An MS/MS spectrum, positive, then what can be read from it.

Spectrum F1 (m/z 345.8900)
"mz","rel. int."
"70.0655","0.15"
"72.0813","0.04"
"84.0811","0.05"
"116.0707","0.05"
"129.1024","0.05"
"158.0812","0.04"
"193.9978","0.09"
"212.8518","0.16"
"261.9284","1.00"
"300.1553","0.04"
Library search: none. No confident formula. Small ions: 84.0811 C5H10N+, 70.0655 C4H8N+. RT 17 s.

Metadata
Species: Homo sapiens
Mass spectrometer: Q Exactive
Time: 14 days after diet start
Treatment: Rox diet
Clinical group: rheumatoid arthritis
Material: feces
Data set: Pilot Data - Human Rheumatoid arthritis
